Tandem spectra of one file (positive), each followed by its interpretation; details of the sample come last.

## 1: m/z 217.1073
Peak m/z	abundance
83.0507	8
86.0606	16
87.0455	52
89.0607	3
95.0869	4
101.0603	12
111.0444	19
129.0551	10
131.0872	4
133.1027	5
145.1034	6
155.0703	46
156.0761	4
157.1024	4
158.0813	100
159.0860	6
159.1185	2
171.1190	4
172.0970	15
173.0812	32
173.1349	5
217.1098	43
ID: Tentatively Azimexon, CC(C)(N1CC1C#N)N1CC1C(N)=O (C9H14N4O, [M+Na]+). The call may need more than this one scan. Eluted at 204 s.
Annotated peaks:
173.0812 C7H10N4Na+ (loss of C2H4O)
158.0813 C8H11N2Na+•
129.0551 C7H8NNa+•
86.0606 C4H8NO+ (loss of C5H6N3Na)
Ranked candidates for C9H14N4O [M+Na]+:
Azimexon, CC(C)(N1CC1C#N)N1CC1C(N)=O: 54%
none of these: 46%

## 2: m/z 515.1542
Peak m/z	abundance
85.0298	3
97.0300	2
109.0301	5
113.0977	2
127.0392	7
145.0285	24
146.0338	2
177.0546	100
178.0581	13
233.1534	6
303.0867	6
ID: Ion C26H27O11+, likely [M+H]+ of C26H26O11; structure open. Class: Cinnamic acids and derivatives. Eluted at 206 s.
Annotated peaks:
303.0867 C16H15O6+
233.1534 C15H21O2+
177.0546 C10H9O3+
145.0285 C9H5O2+
127.0392 C6H7O3+
Ranked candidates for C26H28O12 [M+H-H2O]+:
COc1cc(C=CC(=O)OC2C(O)C(O)C(O)C(OC(=O)C=Cc3ccc(O)c(OC)c3)C2O)ccc1O: 9%
COc1cc(C=CC(=O)OC2C(O)C(O)C(OC(=O)C=Cc3ccc(O)c(OC)c3)C(O)C2O)ccc1O: 6%
none of these: 85%

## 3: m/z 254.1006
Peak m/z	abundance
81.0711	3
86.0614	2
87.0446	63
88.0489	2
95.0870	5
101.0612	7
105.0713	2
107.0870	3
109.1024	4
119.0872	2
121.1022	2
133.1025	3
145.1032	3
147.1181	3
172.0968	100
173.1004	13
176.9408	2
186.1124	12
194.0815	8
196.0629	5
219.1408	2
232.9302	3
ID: Tentatively 2-[acetyl(2-acetyloxyethyl)amino]ethyl acetate, CC(=O)OCCN(CCOC(C)=O)C(C)=O (C10H17NO5, [M+Na]+). Eluted at 209 s.
Annotated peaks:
194.0815 C10H12NO3+ (loss of H5NaO2)
186.1124 C9H16NO3+ (loss of CHNaO2)
172.0968 C8H14NO3+ (loss of C2H3NaO2)
109.1024 C8H13+ (loss of C2H4NNaO5)
87.0446 C4H7O2+ (loss of C6H10NNaO3)
Ranked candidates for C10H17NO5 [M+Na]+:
2-[acetyl(2-acetyloxyethyl)amino]ethyl acetate, CC(=O)OCCN(CCOC(C)=O)C(C)=O: 62%
none of these: 38%

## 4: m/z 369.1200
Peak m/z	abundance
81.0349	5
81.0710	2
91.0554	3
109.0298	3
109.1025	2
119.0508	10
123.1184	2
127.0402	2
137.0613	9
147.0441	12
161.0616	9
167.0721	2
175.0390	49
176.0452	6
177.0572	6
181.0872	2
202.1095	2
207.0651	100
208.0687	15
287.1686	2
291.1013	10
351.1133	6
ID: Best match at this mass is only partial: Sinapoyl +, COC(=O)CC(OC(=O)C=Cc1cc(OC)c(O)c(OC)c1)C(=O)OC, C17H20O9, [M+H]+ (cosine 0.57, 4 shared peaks). Eluted at 202 s.

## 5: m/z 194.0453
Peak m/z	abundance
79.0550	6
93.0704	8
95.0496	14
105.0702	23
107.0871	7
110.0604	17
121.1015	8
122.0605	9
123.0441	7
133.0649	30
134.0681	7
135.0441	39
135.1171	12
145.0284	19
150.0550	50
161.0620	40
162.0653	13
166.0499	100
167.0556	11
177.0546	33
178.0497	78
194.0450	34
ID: The ion is C9H8NO4+. Eluted at 200 s.

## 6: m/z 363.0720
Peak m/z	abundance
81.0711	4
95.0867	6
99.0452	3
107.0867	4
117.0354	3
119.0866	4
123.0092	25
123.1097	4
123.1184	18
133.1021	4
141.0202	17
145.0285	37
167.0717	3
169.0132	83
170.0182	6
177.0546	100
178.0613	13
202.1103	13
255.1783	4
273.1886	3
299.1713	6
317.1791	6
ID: Best ion formula, uncertain: C17H15O9+. Possibly formed in the source. Eluted at 207 s.
Annotated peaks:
177.0546 C10H9O3+ (loss of C7H6O6)
169.0132 C7H5O5+ (loss of C10H10O4)
145.0285 C9H5O2+
119.0866 C9H11+
81.0711 C6H9+

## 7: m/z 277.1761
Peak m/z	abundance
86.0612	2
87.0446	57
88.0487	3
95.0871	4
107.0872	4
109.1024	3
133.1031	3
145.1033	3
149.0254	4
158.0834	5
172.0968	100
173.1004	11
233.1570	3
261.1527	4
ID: Best ion formula, uncertain: C12H25N2O5+. Eluted at 205 s.
Annotated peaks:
172.0968 C8H14NO3+ (loss of C4H11NO2)
87.0446 C4H7O2+ (loss of C8H18N2O3)

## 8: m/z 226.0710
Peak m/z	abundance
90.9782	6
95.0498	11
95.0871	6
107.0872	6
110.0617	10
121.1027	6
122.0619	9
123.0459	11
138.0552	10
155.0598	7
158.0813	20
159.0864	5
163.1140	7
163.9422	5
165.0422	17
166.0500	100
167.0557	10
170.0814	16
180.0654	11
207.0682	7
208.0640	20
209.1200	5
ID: Tentatively HDMBOA, COc1ccc2c(c1)OC(O)C(=O)N2OC or a related isomer (C10H11NO5, [M+H]+). Eluted at 203 s.
Annotated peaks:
180.0654 C9H10NO3+ (loss of CH2O2)
170.0814 C8H12NO3+ (loss of C2O2)
166.0500 C8H8NO3+ (loss of C2H4O2)
165.0422 C8H7NO3+•
138.0552 C7H8NO2+ (loss of C3H4O3)
95.0498 C6H7O+ (loss of C4H5NO4)
Ranked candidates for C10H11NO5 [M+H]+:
HDMBOA, COc1ccc2c(c1)OC(O)C(=O)N2OC: 27%
none of these: 73%

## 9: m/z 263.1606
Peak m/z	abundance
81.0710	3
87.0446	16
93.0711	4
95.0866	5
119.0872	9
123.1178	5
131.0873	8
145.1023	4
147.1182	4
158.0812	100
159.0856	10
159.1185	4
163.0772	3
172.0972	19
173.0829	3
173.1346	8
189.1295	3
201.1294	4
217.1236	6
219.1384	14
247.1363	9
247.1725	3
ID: Best ion formula, uncertain: C11H23N2O5+. A better scan would help confirm this. Eluted at 208 s.
Annotated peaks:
172.0972 C8H14NO3+ (loss of C3H9NO2)
158.0812 C7H12NO3+ (loss of C4H11NO2)
123.1178 C9H15+ (loss of C2H8N2O5)
95.0866 C7H11+ (loss of C4H12N2O5)
87.0446 C4H7O2+ (loss of C7H16N2O3)

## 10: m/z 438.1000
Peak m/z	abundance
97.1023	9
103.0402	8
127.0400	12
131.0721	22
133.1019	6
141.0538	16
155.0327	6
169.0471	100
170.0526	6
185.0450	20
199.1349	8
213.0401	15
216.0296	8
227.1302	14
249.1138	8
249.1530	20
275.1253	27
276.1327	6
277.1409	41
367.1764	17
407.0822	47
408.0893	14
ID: Fragments with one fitting formula: 133.1019 C10H13+, 127.0400 C6H7O3+, 103.0402 C4H7O3+, 97.1023 C7H13+. Eluted at 203 s.

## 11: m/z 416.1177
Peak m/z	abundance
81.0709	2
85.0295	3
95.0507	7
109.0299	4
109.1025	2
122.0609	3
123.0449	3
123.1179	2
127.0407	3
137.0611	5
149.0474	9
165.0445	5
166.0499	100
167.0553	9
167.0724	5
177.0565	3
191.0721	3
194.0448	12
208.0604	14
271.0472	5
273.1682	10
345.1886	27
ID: Best ion formula, uncertain: C17H22NO11+. A better scan would help confirm this. Eluted at 204 s.
Annotated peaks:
271.0472 C11H11O8+ (loss of C6H11NO3)
208.0604 C10H10NO4+
194.0448 C9H8NO4+
166.0499 C8H8NO3+
137.0611 C8H9O2+

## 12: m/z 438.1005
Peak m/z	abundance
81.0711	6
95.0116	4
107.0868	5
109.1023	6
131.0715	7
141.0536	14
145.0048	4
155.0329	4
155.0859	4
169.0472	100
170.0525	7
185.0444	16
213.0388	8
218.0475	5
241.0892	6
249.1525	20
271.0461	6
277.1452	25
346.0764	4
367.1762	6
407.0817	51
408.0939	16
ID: Fragments with one fitting formula: 131.0715 C6H11O3+, 109.1023 C8H13+, 81.0711 C6H9+. Eluted at 209 s.

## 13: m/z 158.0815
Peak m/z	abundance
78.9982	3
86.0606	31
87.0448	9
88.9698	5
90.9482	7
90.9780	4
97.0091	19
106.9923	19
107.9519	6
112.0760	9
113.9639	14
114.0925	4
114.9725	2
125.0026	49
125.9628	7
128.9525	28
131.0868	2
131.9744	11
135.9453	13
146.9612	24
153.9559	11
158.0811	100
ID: The ion is C7H12NO3+. Another ion of the same compound would help confirm this. Some main peaks are unassigned, so the spectrum may be mixed. Eluted at 207 s.

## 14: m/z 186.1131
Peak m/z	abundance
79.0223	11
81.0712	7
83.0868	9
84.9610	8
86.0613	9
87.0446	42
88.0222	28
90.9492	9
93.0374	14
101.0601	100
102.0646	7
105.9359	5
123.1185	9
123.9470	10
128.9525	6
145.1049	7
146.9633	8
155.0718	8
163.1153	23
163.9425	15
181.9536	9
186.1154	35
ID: Best ion formula, uncertain: C9H16NO3+. Eluted at 207 s.
Annotated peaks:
186.1154 precursor
155.0718 C8H11O3+ (loss of CH5N)
101.0601 C5H9O2+ (loss of C4H7NO)
87.0446 C4H7O2+ (loss of C5H9NO)
86.0613 C4H8NO+ (loss of C5H8O2)
83.0868 C6H11+ (loss of C3H5NO3)

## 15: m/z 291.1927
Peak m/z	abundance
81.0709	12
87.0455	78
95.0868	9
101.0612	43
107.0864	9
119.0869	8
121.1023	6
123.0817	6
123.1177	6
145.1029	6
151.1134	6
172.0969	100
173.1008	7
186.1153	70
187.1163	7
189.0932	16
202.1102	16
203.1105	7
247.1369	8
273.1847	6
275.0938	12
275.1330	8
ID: Fragments with one fitting formula: 123.1177 C9H15+, 123.0817 C8H11O+, 121.1023 C9H13+, 107.0864 C8H11+, 95.0868 C7H11+, 81.0709 C6H9+. Eluted at 209 s.

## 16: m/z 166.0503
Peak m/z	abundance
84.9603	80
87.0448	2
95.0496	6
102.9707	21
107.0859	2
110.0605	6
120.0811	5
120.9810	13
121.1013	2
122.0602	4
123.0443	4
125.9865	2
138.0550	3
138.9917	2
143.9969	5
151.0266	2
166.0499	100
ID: Likely calcium adduct ion: CaC2H12N3O3+. Eluted at 209 s.

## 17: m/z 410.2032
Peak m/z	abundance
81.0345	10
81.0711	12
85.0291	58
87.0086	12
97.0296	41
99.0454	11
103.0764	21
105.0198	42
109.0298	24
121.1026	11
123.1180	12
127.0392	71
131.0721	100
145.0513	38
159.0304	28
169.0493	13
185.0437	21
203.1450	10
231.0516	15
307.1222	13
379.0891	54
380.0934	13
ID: Fragments with one fitting formula: 123.1180 C9H15+, 121.1026 C9H13+, 103.0764 C5H11O2+, 97.0296 C5H5O2+, 87.0086 C3H3O3+, 85.0291 C4H5O2+, 81.0345 C5H5O+. Eluted at 210 s.

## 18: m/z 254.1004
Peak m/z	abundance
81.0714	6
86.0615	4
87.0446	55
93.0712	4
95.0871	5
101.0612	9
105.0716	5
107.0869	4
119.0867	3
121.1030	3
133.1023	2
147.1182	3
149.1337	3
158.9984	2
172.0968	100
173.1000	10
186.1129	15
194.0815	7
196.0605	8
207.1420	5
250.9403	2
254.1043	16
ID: Tentatively 2-[acetyl(2-acetyloxyethyl)amino]ethyl acetate, CC(=O)OCCN(CCOC(C)=O)C(C)=O (C10H17NO5, [M+Na]+). Eluted at 203 s.
Annotated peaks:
194.0815 C10H12NO3+ (loss of H5NaO2)
186.1129 C9H16NO3+ (loss of CHNaO2)
172.0968 C8H14NO3+ (loss of C2H3NaO2)
87.0446 C4H7O2+ (loss of C6H10NNaO3)
Ranked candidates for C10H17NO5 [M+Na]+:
2-[acetyl(2-acetyloxyethyl)amino]ethyl acetate, CC(=O)OCCN(CCOC(C)=O)C(C)=O: 61%
none of these: 39%

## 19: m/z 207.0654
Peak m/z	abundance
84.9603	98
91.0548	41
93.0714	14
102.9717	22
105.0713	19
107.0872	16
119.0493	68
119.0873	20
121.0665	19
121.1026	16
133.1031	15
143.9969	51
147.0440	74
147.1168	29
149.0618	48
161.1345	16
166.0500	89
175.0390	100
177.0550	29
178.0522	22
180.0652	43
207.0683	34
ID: The ion is C11H11O4+. A better scan would help confirm this. Some main peaks are unassigned, so the spectrum may be mixed. Eluted at 205 s.

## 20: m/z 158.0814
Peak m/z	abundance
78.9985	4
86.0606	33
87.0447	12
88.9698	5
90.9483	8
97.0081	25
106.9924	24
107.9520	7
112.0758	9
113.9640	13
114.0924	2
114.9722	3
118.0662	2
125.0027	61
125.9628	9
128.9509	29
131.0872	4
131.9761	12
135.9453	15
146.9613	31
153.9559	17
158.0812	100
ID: The ion is C7H12NO3+. Another ion of the same compound would help confirm this. Some main peaks are unassigned, so the spectrum may be mixed. Eluted at 201 s.

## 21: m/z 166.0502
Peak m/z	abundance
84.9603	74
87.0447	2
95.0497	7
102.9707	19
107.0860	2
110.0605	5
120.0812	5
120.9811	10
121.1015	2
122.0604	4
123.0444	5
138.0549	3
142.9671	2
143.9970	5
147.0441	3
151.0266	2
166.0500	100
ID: The ion is C8H8NO3+. Possibly formed in the source. Eluted at 203 s.

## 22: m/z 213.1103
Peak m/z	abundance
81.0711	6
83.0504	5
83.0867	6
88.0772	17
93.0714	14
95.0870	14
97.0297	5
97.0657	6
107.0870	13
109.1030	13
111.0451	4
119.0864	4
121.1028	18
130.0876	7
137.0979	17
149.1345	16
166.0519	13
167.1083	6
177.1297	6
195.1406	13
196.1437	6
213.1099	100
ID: Best ion formula, uncertain: C9H18NaO4+. Another ion of the same compound would help confirm this. Eluted at 205 s.

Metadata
Organism or sample type: Zea mays
Mass spectrometer: Q-Exactive
Sample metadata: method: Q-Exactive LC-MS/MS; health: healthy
Dataset: 3D-Maize I
